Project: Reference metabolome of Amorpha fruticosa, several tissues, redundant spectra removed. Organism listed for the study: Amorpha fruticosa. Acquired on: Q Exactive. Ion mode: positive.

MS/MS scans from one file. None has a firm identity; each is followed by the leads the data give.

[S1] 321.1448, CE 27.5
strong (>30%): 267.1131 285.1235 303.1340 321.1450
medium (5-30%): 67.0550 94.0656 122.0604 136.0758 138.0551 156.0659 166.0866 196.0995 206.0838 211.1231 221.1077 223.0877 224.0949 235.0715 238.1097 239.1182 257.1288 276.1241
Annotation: [M+H]+ of C16H20N2O5; a weak lead is Cc1ncc(CO)c(Cc2nc(C)c(O)c(CO)c2CO)c1O or something close to it. Likely class: Pyridines and derivatives. (p = 0.51).
Chance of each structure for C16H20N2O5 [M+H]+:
- Cc1ncc(CO)c(Cc2nc(C)c(O)c(CO)c2CO)c1O: 0.32
- Cc1ncc(CO)c(CO)c1Oc1c(C)ncc(CO)c1CO: 0.05
- Cc1ncc(Cc2nc(C)c(O)c(CO)c2CO)c(CO)c1O: 0.04
- other: 0.59
Assigned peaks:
- 67.0550: C5H7+
- 94.0656: C6H8N+
- 122.0604: C7H8NO+ (C9H13NO4 lost)
- 136.0758: C8H10NO+ (C8H11NO4 lost)
- 138.0551: C7H8NO2+ (C9H13NO3 lost)
- 156.0659: C7H10NO3+ (C9H11NO2 lost)
- 166.0866: C9H12NO2+ (C7H9NO3 lost)
- 196.0995: C13H12N2+•
- 206.0838: C14H10N2+•
- 211.1231: C14H15N2+ (C2H6O5 lost)
- 221.1077: C15H13N2+ (CH8O5 lost)
- 223.0877: C14H11N2O+ (C2H10O4 lost)
- 235.0715: C11H11N2O4+ (C5H10O lost)
- 239.1182: C15H15N2O+ (CH6O4 lost)
- 257.1288: C15H17N2O2+ (CH2O2 + H2O lost)
- 267.1131: C16H15N2O2+ (3 H2O lost)
- 276.1241: C15H18NO4+ (CH3NO lost)
- 285.1235: C16H17N2O3+ (2 H2O lost)
- 303.1340: C16H19N2O4+ (H2O lost)
- 321.1450: precursor

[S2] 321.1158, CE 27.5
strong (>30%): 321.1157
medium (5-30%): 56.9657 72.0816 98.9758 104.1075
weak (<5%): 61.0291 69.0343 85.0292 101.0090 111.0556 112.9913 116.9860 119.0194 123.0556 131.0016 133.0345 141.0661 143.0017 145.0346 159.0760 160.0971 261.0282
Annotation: Low-mass fragments fit 160.0971 C7H14NO3+, 141.0661 C6H9N2O2+, 123.0556 C6H7N2O+, 111.0556 C5H7N2O+, 104.1075 C5H14NO+. Commonly read as 104.1075 (choline), though other structures fit.

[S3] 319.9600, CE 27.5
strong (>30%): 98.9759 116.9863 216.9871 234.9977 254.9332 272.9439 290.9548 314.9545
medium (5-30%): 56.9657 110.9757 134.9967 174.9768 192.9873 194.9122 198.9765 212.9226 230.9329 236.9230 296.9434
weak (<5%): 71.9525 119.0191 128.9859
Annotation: Reads as inorganic or metal-containing ion. (p = 0.80)

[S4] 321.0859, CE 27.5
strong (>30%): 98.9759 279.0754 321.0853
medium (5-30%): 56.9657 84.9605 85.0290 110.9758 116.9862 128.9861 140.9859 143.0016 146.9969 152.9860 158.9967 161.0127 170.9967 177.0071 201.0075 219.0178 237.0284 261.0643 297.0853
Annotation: Likely calcium adduct ion: CaC11H21O8+. (p = 0.61)

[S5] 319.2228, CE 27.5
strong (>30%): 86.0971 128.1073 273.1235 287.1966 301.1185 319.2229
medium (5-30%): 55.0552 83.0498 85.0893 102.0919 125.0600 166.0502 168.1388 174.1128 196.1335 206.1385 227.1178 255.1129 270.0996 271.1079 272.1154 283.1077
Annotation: Neutral losses: CH4O to 287.1966. Low-mass fragments fit 174.1128 C8H16NO3+, 168.1388 C10H18NO+, 128.1073 C7H14NO+, 125.0600 C7H9O2+, 102.0919 C5H12NO+.

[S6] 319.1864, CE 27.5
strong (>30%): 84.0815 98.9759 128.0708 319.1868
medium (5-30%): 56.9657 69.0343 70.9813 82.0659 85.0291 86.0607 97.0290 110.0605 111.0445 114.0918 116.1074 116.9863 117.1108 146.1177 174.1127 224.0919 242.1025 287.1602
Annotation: Neutral losses: CH4O to 287.1602, C8H13NO5 to 116.1074. Low-mass fragments fit 174.1127 C8H16NO3+, 146.1177 C7H16NO2+, 128.0708 C6H10NO2+, 116.1074 C6H14NO+, 114.0918 C6H12NO+, 111.0445 C6H7O2+, 110.0605 C6H8NO+, 97.0290 C5H5O2+.

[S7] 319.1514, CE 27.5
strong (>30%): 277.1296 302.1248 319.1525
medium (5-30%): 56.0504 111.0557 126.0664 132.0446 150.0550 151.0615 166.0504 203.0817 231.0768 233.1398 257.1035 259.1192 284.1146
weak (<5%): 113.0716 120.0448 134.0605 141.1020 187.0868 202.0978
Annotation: Formula candidates: C14H19N6O3+, score 0.85. If right, neutral C14H18N6O3, [M+H]+. Under C14H19N6O3+: main product ions: 302.1248 C14H16N5O3+, 284.1146 C14H14N5O2+, 277.1296 C13H17N4O3+, 259.1192 C13H15N4O2+, 257.1035 C13H13N4O2+, 233.1398 C12H17N4O+, 231.0768 C12H11N2O3+, 203.0817 C11H11N2O2+, 202.0978 C11H12N3O+, 187.0868 C11H11N2O+, 166.0504 C8H8NO3+, 151.0615 C6H7N4O+, 150.0550 C8H8NO2+, 141.1020 C7H13N2O+, 134.0605 C8H8NO+, 132.0446 C8H6NO+, 126.0664 C5H8N3O+, 113.0716 C5H9N2O+, 111.0557 C5H7N2O+, 56.0504 C3H6N+. Neutral losses: NH3 to 302.1248.

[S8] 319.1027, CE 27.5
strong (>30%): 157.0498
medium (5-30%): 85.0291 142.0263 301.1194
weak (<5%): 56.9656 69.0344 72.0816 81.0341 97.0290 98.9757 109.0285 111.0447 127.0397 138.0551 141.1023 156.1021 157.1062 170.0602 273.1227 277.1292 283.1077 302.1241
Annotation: Neutral losses: C6H10O5 to 157.0498. Low-mass fragments fit 157.0498 C7H9O4+.

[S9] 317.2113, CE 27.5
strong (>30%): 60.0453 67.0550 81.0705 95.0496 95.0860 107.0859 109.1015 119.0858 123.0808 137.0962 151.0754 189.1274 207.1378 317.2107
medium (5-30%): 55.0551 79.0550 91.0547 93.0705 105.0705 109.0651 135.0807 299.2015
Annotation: Likely formula C20H28O3 ([M+H]+, ion C20H29O3+). (p = 0.75).
Chance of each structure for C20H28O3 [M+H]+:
- hydroxyretinoate, CC(C=CC1=C(C)C(O)CCC1(C)C)=CC=CC(C)=CC(=O)O: 0.08
- CC=CCC1C(=O)C=C(OC(=O)C2C(C=C(C)C)C2(C)C)C1C: 0.07
- other: 0.85
Assigned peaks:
- 55.0551: C4H7+
- 67.0550: C5H7+
- 79.0550: C6H7+
- 81.0705: C6H9+
- 91.0547: C7H7+
- 93.0705: C7H9+
- 95.0496: C6H7O+
- 95.0860: C7H11+
- 105.0705: C8H9+
- 107.0859: C8H11+
- 109.0651: C7H9O+
- 109.1015: C8H13+
- 119.0858: C9H11+ (C11H18O3 lost)
- 123.0808: C8H11O+ (C12H18O2 lost)
- 135.0807: C9H11O+ (C11H18O2 lost)
- 137.0962: C9H13O+ (C11H16O2 lost)
- 151.0754: C9H11O2+ (C11H18O lost)
- 189.1274: C13H17O+ (C7H12O2 lost)
- 207.1378: C13H19O2+ (C7H10O lost)
- 299.2015: C20H27O2+ (H2O lost)
- 317.2107: precursor

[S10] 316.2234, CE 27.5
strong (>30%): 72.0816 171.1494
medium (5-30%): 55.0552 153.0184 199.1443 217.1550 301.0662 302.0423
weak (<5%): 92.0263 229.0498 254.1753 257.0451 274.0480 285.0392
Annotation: [M+H]+ of C15H29N3O4; probably CC(C)C(N)C(=O)NC(C(=O)NC(C(=O)O)C(C)C)C(C)C or a near isomer. Likely class: Polypeptides. (p = 0.74).
Chance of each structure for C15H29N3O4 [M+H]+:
- CC(C)C(N)C(=O)NC(C(=O)NC(C(=O)O)C(C)C)C(C)C: 0.74
- other: 0.26
Assigned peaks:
- 55.0552: C4H7+
- 72.0816: C4H10N+
- 153.0184: C7H5O4+ (C8H25N3 lost)
- 171.1494: C9H19N2O+ (C6H11NO3 lost)
- 199.1443: C10H19N2O2+ (C5H11NO2 lost)
- 217.1550: C10H21N2O3+ (C5H9NO lost)

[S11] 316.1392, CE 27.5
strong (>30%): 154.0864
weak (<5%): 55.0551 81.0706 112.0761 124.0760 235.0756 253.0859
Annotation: Likely formula C14H21NO7 ([M+H]+, ion C14H22NO7+). (p = 0.90).
Assigned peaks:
- 154.0864: C8H12NO2+ (C6H10O5 lost)

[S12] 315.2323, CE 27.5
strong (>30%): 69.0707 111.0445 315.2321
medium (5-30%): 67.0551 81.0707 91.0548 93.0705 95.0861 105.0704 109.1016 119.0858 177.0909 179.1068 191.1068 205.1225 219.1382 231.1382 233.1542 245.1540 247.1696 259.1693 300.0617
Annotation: Ion formula probably C21H31O2+. (p = 0.86).
Assigned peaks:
- 67.0551: C5H7+
- 69.0707: C5H9+
- 81.0707: C6H9+
- 91.0548: C7H7+
- 93.0705: C7H9+
- 95.0861: C7H11+
- 105.0704: C8H9+
- 109.1016: C8H13+
- 111.0445: C6H7O2+
- 119.0858: C9H11+ (C12H20O2 lost)
- 177.0909: C11H13O2+ (C10H18 lost)
- 179.1068: C11H15O2+ (C10H16 lost)
- 191.1068: C12H15O2+ (C9H16 lost)
- 205.1225: C13H17O2+ (C8H14 lost)
- 219.1382: C14H19O2+ (C7H12 lost)
- 231.1382: C15H19O2+ (C6H12 lost)
- 233.1542: C15H21O2+ (C6H10 lost)
- 245.1540: C16H21O2+ (C5H10 lost)
- 247.1696: C16H23O2+ (C5H8 lost)
- 259.1693: C17H23O2+ (C4H8 lost)
- 315.2321: precursor

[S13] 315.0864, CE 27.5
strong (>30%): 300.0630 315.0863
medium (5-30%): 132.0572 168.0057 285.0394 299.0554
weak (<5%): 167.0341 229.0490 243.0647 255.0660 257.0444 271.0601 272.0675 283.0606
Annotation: [M+H]+ of C17H14O6; probably Jaranol, COc1cc(O)c2c(=O)c(OC)c(-c3ccc(O)cc3)oc2c1 or a near isomer. Likely class: Flavonoids. (p = 0.80).
Chance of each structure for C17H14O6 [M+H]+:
- Jaranol, COc1cc(O)c2c(=O)c(OC)c(-c3ccc(O)cc3)oc2c1: 0.18
- 7,4'-Dihydroxy-3,6-dimethoxyflavone, COc1cc2c(=O)c(OC)c(-c3ccc(O)cc3)oc2cc1O: 0.04
- Ermanin, COc1ccc(-c2oc3cc(O)cc(O)c3c(=O)c2OC)cc1: 0.04
- COc1cc2oc(-c3ccc(O)cc3)c(OC)c(=O)c2cc1O (in silico): 0.04
- other: 0.70
Assigned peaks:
- 167.0341: C8H7O4+ (C9H8O2 lost)
- 243.0647: C14H11O4+ (C3H4O2 lost)
- 257.0444: C14H9O5+ (C3H6O lost)
- 285.0394: C15H9O6+ (C2H6 lost)
- 299.0554: C16H11O6+ (CH4 lost)
- 300.0630: C16H12O6+•
- 315.0863: precursor

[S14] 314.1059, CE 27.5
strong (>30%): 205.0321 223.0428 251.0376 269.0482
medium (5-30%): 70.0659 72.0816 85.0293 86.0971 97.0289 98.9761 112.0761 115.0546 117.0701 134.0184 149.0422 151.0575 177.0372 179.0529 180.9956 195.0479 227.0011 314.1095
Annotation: Ion formula probably C14H20NO5S+. (p = 0.78).
Assigned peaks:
- 70.0659: C4H8N+
- 72.0816: C4H10N+
- 85.0293: C4H5O2+
- 86.0971: C5H12N+
- 97.0289: C5H5O2+
- 112.0761: C6H10NO+
- 115.0546: C9H7+ (C5H13NO5S lost)
- 117.0701: C9H9+ (C5H11NO5S lost)
- 149.0422: C9H9S+ (C5H11NO5 lost)
- 151.0575: C9H11S+ (C5H9NO5 lost)
- 177.0372: C10H9OS+ (C4H11NO4 lost)
- 179.0529: C10H11OS+ (C4H9NO4 lost)
- 180.9956: C8H5O3S+ (C6H15NO2 lost)
- 195.0479: C10H11O2S+ (C4H9NO3 lost)
- 205.0321: C11H9O2S+ (C3H11NO3 lost)
- 223.0428: C11H11O3S+ (C3H9NO2 lost)
- 227.0011: C9H7O5S+ (C5H13N lost)
- 251.0376: C12H11O4S+ (C2H9NO lost)
- 269.0482: C12H13O5S+ (C2H7N lost)
- 314.1095: precursor

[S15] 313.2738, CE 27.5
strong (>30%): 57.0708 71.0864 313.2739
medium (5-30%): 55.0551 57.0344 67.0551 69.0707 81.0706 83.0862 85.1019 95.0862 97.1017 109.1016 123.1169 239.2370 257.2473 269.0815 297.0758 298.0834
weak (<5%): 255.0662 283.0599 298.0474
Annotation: Probably MG 16:0, C19H38O4, as [M+H-H2O]+. (p = 0.82).
Assigned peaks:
- 55.0551: C4H7+
- 57.0344: C3H5O+
- 57.0708: C4H9+
- 67.0551: C5H7+
- 69.0707: C5H9+
- 71.0864: C5H11+
- 81.0706: C6H9+
- 83.0862: C6H11+
- 85.1019: C6H13+
- 95.0862: C7H11+
- 97.1017: C7H13+
- 109.1016: C8H13+
- 123.1169: C9H15+ (C10H22O3 lost)
- 239.2370: C16H31O+ (C3H6O2 lost)
- 257.2473: C16H33O2+ (C3H4O lost)
- 313.2739: precursor

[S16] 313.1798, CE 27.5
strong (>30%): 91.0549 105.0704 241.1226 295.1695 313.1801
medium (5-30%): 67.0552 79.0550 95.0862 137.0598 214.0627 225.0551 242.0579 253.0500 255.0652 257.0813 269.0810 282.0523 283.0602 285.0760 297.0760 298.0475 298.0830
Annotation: Ion formula probably C20H25O3+. This spectrum alone may not be enough to confirm it. (p = 0.63).
Assigned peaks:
- 67.0552: C5H7+
- 79.0550: C6H7+
- 91.0549: C7H7+
- 95.0862: C7H11+
- 105.0704: C8H9+
- 137.0598: C8H9O2+ (C12H16O lost)
- 214.0627: C13H10O3+•
- 241.1226: C16H17O2+ (C4H8O lost)
- 295.1695: C20H23O2+ (H2O lost)
- 313.1801: precursor

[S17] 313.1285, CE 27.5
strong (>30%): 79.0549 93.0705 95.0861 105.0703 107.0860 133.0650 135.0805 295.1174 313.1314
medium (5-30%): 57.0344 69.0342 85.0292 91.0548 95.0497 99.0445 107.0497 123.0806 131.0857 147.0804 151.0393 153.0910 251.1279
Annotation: Likely formula C15H20O7 ([M+H]+, ion C15H21O7+). (p = 0.84).
Assigned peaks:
- 57.0344: C3H5O+
- 69.0342: C4H5O+
- 79.0549: C6H7+
- 85.0292: C4H5O2+
- 91.0548: C7H7+
- 93.0705: C7H9+
- 95.0497: C6H7O+
- 95.0861: C7H11+
- 99.0445: C5H7O2+
- 105.0703: C8H9+
- 107.0497: C7H7O+
- 107.0860: C8H11+
- 123.0806: C8H11O+ (C7H10O6 lost)
- 131.0857: C10H11+ (C5H10O7 lost)
- 133.0650: C9H9O+ (C6H12O6 lost)
- 135.0805: C9H11O+ (C6H10O6 lost)
- 147.0804: C10H11O+ (C5H10O6 lost)
- 151.0393: C8H7O3+ (C7H14O4 lost)
- 153.0910: C9H13O2+ (C6H8O5 lost)
- 251.1279: C14H19O4+ (CH2O3 lost)
- 295.1174: C15H19O6+ (H2O lost)
- 313.1314: precursor

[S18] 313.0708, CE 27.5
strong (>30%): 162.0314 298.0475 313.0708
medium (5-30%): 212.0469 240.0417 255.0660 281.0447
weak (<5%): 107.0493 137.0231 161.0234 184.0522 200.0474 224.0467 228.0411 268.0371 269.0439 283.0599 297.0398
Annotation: [M+H]+ of C17H12O6; best candidate, uncertain: Maxima isoflavone G, COc1cc2c(cc1-c1coc3cc(O)ccc3c1=O)OCO2. Likely class: Isoflavonoids. (p = 0.69).
Chance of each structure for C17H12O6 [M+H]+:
- Maxima isoflavone G, COc1cc2c(cc1-c1coc3cc(O)ccc3c1=O)OCO2: 0.69
- other: 0.31
Assigned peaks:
- 161.0234: C9H5O3+ (C8H8O3 lost)
- 162.0314: C9H6O3+•
- 212.0469: C13H8O3+•
- 240.0417: C14H8O4+•
- 255.0660: C15H11O4+ (C2H2O2 lost)
- 281.0447: C16H9O5+ (CH4O lost)
- 283.0599: C16H11O5+ (CH2O lost)
- 297.0398: C16H9O6+ (CH4 lost)
- 298.0475: C16H10O6+•
- 313.0708: precursor

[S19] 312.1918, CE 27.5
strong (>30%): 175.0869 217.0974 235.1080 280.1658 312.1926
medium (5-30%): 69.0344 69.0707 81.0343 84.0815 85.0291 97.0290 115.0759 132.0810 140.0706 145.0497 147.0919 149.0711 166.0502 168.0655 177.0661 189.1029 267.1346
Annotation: Formula candidates: C15H26N3O4+, score 0.18. Neutral losses: CH4O to 280.1658. Low-mass fragments fit 168.0655 C8H10NO3+, 147.0919 C9H11N2+, 145.0497 C6H9O4+, 140.0706 C7H10NO2+, 132.0810 C9H10N+, 115.0759 C6H11O2+.

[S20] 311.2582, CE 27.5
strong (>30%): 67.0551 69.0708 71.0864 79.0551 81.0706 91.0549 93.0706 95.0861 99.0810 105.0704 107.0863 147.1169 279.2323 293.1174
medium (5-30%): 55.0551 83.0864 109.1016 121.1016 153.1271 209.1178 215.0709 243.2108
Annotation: A weak lead: FA 18:2;O methyl ester, C19H34O3, [M+H]+. (p = 0.64).
Assigned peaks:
- 55.0551: C4H7+
- 67.0551: C5H7+
- 69.0708: C5H9+
- 71.0864: C5H11+
- 79.0551: C6H7+
- 81.0706: C6H9+
- 83.0864: C6H11+
- 91.0549: C7H7+
- 93.0706: C7H9+
- 95.0861: C7H11+
- 99.0810: C6H11O+
- 105.0704: C8H9+
- 107.0863: C8H11+
- 109.1016: C8H13+
- 121.1016: C9H13+ (C10H22O3 lost)
- 147.1169: C11H15+ (C8H20O3 lost)
- 153.1271: C10H17O+ (C9H18O2 lost)
- 243.2108: C18H27+ (CH8O3 lost)
- 279.2323: C18H31O2+ (CH4O lost)

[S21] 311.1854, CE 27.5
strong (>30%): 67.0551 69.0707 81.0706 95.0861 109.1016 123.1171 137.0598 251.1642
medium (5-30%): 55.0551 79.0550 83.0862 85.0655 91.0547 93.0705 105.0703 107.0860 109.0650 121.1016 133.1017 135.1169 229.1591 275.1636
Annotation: Ion formula probably C17H27O5+. (p = 0.63).
Assigned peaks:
- 55.0551: C4H7+
- 67.0551: C5H7+
- 69.0707: C5H9+
- 79.0550: C6H7+
- 81.0706: C6H9+
- 83.0862: C6H11+
- 85.0655: C5H9O+
- 91.0547: C7H7+
- 93.0705: C7H9+
- 95.0861: C7H11+
- 105.0703: C8H9+
- 107.0860: C8H11+
- 109.0650: C7H9O+
- 109.1016: C8H13+
- 121.1016: C9H13+ (C8H14O5 lost)
- 123.1171: C9H15+ (C8H12O5 lost)
- 133.1017: C10H13+ (C7H14O5 lost)
- 135.1169: C10H15+ (C7H12O5 lost)
- 137.0598: C8H9O2+ (C9H18O3 lost)
- 229.1591: C16H21O+ (CH6O4 lost)
- 251.1642: C15H23O3+ (C2H4O2 lost)
- 275.1636: C17H23O3+ (2 H2O lost)

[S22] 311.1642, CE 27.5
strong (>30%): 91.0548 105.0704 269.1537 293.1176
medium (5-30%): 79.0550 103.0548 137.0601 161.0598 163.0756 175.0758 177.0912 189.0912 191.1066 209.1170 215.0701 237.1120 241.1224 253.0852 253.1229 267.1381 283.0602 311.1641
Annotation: Likely formula C20H22O3 ([M+H]+, ion C20H23O3+). (p = 0.72).
Assigned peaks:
- 79.0550: C6H7+
- 91.0548: C7H7+
- 103.0548: C8H7+
- 105.0704: C8H9+
- 137.0601: C8H9O2+ (C12H14O lost)
- 161.0598: C10H9O2+ (C10H14O lost)
- 163.0756: C10H11O2+ (C10H12O lost)
- 175.0758: C11H11O2+ (C9H12O lost)
- 177.0912: C11H13O2+ (C9H10O lost)
- 189.0912: C12H13O2+ (C8H10O lost)
- 191.1066: C12H15O2+ (C8H8O lost)
- 209.1170: C12H17O3+ (C8H6 lost)
- 215.0701: C13H11O3+ (C7H12 lost)
- 241.1224: C16H17O2+ (C4H6O lost)
- 253.1229: C17H17O2+ (C3H6O lost)
- 267.1381: C18H19O2+ (C2H4O lost)
- 269.1537: C18H21O2+ (C2H2O lost)
- 311.1641: precursor
